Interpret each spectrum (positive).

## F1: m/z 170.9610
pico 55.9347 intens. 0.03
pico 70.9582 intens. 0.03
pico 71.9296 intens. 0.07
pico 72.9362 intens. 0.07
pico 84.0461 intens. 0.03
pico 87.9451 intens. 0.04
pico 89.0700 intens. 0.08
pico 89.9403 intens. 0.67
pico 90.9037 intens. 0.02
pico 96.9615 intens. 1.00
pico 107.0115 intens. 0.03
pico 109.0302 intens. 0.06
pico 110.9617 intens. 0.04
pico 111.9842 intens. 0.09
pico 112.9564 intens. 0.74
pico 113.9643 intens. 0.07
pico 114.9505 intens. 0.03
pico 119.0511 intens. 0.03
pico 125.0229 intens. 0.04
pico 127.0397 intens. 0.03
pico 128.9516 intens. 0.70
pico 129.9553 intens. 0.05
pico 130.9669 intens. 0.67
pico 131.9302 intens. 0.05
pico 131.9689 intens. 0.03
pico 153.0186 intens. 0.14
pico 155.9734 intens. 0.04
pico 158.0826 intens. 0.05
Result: Likely inorganic or metal-containing ion. Retention time: 1.1 min.

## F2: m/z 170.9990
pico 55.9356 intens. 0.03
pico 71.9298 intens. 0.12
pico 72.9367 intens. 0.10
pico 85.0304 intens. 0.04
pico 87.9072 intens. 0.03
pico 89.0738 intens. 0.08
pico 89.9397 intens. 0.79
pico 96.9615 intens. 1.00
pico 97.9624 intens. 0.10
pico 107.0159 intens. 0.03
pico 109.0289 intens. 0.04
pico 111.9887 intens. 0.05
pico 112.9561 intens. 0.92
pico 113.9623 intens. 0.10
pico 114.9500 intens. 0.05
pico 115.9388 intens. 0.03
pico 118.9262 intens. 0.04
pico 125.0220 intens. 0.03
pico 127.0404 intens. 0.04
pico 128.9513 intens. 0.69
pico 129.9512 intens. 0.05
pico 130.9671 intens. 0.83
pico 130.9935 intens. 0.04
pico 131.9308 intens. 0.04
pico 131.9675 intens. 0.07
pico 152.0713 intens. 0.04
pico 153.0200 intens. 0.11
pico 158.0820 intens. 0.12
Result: Likely inorganic or metal-containing ion. Retention time: 1.2 min.

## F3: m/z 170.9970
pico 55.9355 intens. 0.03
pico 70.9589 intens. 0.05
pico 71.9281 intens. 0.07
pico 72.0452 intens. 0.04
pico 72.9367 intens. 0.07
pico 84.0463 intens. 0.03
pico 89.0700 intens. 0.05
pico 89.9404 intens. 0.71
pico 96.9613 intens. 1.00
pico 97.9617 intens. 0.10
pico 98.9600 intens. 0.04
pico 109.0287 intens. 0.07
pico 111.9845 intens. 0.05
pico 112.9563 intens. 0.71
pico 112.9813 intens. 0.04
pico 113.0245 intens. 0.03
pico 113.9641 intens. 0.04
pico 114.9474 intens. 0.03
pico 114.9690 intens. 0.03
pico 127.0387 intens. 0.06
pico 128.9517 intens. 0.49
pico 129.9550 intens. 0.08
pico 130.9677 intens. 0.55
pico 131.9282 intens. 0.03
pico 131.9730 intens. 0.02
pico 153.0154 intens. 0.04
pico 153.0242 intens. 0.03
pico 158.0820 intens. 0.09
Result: Likely inorganic or metal-containing ion. Retention time: 1.3 min.

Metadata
Organism or sample type: Camellia sinensis
This injection: material: green tea
Title: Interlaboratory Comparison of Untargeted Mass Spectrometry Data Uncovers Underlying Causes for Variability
